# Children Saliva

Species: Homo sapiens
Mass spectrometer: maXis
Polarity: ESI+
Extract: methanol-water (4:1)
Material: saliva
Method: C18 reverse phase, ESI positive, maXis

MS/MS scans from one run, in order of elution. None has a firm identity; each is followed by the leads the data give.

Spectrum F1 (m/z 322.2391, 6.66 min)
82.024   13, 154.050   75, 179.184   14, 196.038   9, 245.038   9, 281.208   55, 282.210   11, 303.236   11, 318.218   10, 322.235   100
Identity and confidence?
Ion formula probably C19H32NO3+.

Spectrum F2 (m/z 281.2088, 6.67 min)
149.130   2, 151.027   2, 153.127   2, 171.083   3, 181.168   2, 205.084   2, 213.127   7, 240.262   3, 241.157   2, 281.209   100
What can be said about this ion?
Ion formula probably C15H30NaO3+. Another ion of the same compound would help confirm this.

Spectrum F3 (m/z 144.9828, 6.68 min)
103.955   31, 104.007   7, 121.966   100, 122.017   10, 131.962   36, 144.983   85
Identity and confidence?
Likely inorganic or metal-containing ion. Confidence 0.80.

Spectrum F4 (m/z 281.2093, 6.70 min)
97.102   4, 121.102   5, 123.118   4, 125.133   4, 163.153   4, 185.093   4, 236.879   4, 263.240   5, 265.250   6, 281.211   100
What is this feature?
Low-mass fragments fit 125.133 C9H17+, 97.102 C7H13+.

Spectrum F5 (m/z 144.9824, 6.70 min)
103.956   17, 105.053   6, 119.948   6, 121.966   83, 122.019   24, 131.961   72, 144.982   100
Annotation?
Likely inorganic or metal-containing ion. Confidence 0.80.

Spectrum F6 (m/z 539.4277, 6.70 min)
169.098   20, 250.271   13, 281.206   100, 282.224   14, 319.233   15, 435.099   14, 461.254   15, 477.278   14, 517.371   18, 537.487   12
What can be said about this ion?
Ion formula probably C30H60NaO6+. Another ion of the same compound would help confirm this. Some main peaks are unassigned, so the spectrum may be mixed.

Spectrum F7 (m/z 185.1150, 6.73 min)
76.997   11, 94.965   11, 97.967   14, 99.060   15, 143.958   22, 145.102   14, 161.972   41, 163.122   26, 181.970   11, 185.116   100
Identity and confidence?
Unassigned.

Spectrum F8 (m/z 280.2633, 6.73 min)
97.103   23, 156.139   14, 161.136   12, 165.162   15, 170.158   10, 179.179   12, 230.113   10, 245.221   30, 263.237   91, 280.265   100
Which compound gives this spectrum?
Peaks explained: 263.237 C18H31O+, 179.179 C13H23+, 156.139 C9H18NO+. Tentatively the lipid FA 18:2 amide (C18H33NO, [M+H]+).

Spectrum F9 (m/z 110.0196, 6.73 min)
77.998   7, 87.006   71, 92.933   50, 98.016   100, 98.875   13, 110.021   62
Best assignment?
Reads as magnesium adduct ion (MgC2H7O2Na+). This scan alone may not settle the call. Confidence 0.80.

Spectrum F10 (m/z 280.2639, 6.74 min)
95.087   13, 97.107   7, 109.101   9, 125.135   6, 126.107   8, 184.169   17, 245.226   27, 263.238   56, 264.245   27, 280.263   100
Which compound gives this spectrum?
Peaks explained: 263.238 C18H31O+, 245.226 C18H29+, 184.169 C11H22NO+, 109.101 C8H13+. Tentatively the lipid FA 18:2 amide (C18H33NO, [M+H]+). Confidence 0.58.

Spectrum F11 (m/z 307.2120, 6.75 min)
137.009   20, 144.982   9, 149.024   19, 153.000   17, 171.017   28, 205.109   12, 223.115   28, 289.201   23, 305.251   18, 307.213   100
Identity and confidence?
Precursor loses H2O to 289.201.

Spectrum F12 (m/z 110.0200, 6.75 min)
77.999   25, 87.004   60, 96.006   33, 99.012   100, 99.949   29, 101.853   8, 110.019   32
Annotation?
Reads as magnesium adduct ion (MgC2H7O2Na+). Confidence 0.81.

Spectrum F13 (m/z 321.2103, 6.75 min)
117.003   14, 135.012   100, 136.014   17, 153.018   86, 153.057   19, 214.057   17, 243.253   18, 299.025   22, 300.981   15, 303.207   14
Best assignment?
Ion formula probably C16H33O4S+. Another ion of the same compound would help confirm this.

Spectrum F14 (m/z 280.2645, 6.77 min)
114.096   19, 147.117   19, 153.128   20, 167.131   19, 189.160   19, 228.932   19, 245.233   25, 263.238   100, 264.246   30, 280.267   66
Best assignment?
Tentative formulas, best first: C18H34NO+ (score 0.83, explains 45%). Top candidate: [M+H]+ of C18H33NO. Assuming C18H34NO+: fragments: 263.238 C18H31O+, 153.128 C10H17O+, 147.117 C11H15+. Precursor loses NH3 to 263.238.

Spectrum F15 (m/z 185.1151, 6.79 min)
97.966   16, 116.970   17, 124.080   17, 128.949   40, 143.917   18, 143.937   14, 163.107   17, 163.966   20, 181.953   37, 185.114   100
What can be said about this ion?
No annotation.

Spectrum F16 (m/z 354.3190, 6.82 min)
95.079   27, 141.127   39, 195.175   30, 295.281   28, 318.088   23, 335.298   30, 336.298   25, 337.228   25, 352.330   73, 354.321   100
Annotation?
Ion formula probably C22H42NO2+. The selected precursor is its M+2 isotope peak.

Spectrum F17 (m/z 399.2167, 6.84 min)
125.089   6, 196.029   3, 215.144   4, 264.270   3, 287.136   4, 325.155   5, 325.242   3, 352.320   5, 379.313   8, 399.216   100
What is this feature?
Ion formula probably C19H36NaO5S+. Another ion of the same compound would help confirm this.

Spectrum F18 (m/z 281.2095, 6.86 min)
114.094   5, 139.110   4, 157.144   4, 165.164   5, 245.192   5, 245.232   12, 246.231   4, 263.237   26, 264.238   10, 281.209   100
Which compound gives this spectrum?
Ion formula probably C15H30NaO3+. Another ion of the same compound would help confirm this.

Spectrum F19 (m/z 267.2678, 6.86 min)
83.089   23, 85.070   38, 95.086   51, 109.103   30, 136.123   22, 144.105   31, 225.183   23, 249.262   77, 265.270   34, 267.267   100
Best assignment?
Ion formula probably C18H35O+. Some main peaks are unassigned, so the spectrum may be mixed.

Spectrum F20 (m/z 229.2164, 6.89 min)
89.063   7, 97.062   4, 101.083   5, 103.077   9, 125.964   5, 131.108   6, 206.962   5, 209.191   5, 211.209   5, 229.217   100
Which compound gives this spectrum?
Ion C14H29O2+, likely [M+H]+ of C14H28O2; structure open.

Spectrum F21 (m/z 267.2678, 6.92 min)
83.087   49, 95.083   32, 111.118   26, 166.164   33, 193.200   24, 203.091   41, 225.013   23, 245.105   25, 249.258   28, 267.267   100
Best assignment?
Ion formula probably C18H35O+.

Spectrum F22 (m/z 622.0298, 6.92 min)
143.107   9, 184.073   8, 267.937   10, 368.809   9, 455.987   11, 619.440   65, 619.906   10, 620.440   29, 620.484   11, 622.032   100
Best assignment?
Not annotated.

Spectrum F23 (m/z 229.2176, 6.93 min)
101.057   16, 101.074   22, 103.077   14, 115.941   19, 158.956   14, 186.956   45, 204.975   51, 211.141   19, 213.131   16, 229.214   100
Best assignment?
The ion is C14H29O2+. This scan alone may not settle the call. Some main peaks are unassigned, so the spectrum may be mixed.

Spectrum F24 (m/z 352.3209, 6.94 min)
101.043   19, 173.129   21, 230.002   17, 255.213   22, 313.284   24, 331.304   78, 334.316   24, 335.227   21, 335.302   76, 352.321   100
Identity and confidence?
Ion formula probably C22H42NO2+. This scan alone may not settle the call. Some main peaks are unassigned, so the spectrum may be mixed.

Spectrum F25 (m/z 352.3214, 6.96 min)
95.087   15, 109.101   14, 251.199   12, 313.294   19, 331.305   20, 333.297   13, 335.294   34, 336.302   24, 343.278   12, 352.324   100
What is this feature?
Precursor loses NH3 to 335.294. Low-mass fragments fit 109.101 C8H13+.

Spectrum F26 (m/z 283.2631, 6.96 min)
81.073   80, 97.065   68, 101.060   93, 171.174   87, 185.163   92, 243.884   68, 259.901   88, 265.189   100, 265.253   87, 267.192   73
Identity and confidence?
Precursor loses H2O to 265.253.

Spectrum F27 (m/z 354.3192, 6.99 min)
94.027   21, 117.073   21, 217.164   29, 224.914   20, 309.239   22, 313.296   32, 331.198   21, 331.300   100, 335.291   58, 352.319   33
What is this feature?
Ion formula probably C22H42NO2+. The selected precursor is its M+2 isotope peak.

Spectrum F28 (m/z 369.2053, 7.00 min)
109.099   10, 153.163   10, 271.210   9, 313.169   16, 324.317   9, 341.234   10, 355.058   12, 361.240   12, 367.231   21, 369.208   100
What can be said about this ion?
Ion formula probably C18H34NaO4S+. Another ion of the same compound would help confirm this.

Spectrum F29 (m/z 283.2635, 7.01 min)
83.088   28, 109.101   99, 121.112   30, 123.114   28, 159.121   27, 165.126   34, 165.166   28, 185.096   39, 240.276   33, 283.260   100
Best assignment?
Low-mass fragments fit 109.101 C8H13+.

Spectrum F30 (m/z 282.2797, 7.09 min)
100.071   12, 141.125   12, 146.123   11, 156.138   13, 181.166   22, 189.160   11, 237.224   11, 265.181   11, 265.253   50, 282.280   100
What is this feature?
Peaks explained: 265.253 C18H33O+, 156.138 C9H18NO+. Ion C18H36NO+, likely [M+H]+ of C18H35NO; structure open.

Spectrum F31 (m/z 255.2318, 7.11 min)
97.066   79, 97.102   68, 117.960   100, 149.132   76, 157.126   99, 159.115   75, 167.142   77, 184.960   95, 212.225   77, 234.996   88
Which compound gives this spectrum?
Fragments: 167.142 C11H19O+, 97.102 C7H13+. Ion C16H31O2+, likely [M+H]+ of C16H30O2; structure open. Some main peaks are unassigned, so the spectrum may be mixed.

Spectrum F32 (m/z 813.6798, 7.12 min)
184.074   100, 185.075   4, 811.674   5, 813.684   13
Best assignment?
Likely the lipid SM 42:2;O2 (C47H93N2O6P, [M+H]+). Confidence 0.74.

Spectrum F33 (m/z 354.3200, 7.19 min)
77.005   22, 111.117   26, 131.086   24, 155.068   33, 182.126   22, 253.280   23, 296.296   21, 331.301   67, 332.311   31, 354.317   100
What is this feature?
Low-mass fragments fit 131.086 C10H11+, 111.117 C8H15+.

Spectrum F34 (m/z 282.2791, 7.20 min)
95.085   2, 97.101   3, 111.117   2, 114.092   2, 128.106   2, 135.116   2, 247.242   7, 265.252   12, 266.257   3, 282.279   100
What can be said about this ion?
Main product ions: 265.252 C18H33O+, 247.242 C18H31+, 97.101 C7H13+. Tentatively the lipid FA 18:1 amide (C18H35NO, [M+H]+). Confidence 0.55.
